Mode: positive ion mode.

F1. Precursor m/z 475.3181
60.0100 4
82.8813 5
88.0563 4
111.0426 5 C4H8NaO2+
146.1615 5
150.0399 6
214.8982 6
321.1475 9
321.1823 100 C20H26NaO2+
339.1931 35 C20H28NaO3+
460.1927 6
475.3180 32 precursor
Interpretation: C30H44NaO3+; most likely C30H44O3 as [M+Na]+. No structure assigned. Another ion of the same compound would help confirm this. RT = 8.9 min

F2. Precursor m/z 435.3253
57.0704 5 C4H9+
81.0702 12 C6H9+
93.0699 66 C7H9+
95.0860 6 C7H11+
99.0804 6 C6H11O+
107.0856 40 C8H11+
124.8554 6
127.8360 7
131.0855 7
133.1011 11
135.1165 43
142.0860 7
159.1166 20
173.1326 100
185.1324 17 C14H17+
221.8052 6
255.2103 17 C19H27+
347.3655 8
386.8508 7
435.3247 28 precursor
Interpretation: C30H43O2+; most likely C30H42O2 as [M+H]+. No structure assigned. Class: Prenol lipids. RT = 8.8 min.
Chance of each structure: CC(C)c1ccc2c(c1)CCC1C(C)(C(=O)OCC3=CCC4CC3C4(C)C)CCCC21C as [M+H]+ (in silico) (15%); C=C1CC23CCC4C(C)(C(=O)OC5C=C(C)C(O)CC5C(C)C)CCCC4(C)C2=CCC1C3 as [M+H-H2O]+ (5%); something else (80%)

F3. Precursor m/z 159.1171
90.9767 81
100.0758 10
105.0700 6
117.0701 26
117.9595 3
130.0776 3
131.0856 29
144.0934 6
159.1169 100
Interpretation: Composition C12H15+; not identified further. Possibly formed in the source. RT = 8.5 min

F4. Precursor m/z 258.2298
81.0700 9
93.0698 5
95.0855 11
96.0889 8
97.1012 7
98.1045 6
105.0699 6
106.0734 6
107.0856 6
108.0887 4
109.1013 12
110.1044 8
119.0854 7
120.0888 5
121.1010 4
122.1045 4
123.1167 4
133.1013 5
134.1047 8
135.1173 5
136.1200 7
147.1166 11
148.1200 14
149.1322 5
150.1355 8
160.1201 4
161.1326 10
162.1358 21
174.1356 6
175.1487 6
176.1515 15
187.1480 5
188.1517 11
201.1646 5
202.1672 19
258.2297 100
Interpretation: Tentative composition C19H29+. The selected precursor is its M+1 isotope peak. RT = 7.9 min

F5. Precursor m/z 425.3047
57.0703 5 C4H9+
69.0703 13 C5H9+
81.0698 32 C6H9+
93.0700 7 C7H9+
95.0853 30 C7H11+
97.1016 9 C7H13+
105.0696 7 C8H9+
107.0855 11 C8H11+
109.1012 25 C8H13+
119.0853 6 C9H11+
121.1011 17
123.1167 7 C9H15+
124.1336 6
133.1010 6
135.1170 16
147.1165 8
149.1327 16 C11H17+
167.0703 100 C9H11O3+
173.8461 6
181.0855 8 C10H13O3+
193.0857 7 C11H13O3+
203.1064 6 C13H15O2+
207.1017 14 C12H15O3+
256.1031 6
346.7960 6
357.2834 5
Interpretation: C28H41O3+; most likely C28H40O3 as [M+H]+. No structure assigned. Class: Prenol lipids. RT = 9.0 min.
Chance of each structure for C28H40O3 [M+H]+: COC1=CC(=O)C(C)=C(CC=C(C)CCC=C(C)CCC=C(C)CCC=C(C)C)C1=O (45%); COC1=CC(=O)C(CC=C(C)CCC=C(C)CCC=C(C)CCC=C(C)C)=C(C)C1=O (in silico) (3%); something else (52%)

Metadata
Source given for the study: environmental samples
MS platform: Q Exactive
Preparation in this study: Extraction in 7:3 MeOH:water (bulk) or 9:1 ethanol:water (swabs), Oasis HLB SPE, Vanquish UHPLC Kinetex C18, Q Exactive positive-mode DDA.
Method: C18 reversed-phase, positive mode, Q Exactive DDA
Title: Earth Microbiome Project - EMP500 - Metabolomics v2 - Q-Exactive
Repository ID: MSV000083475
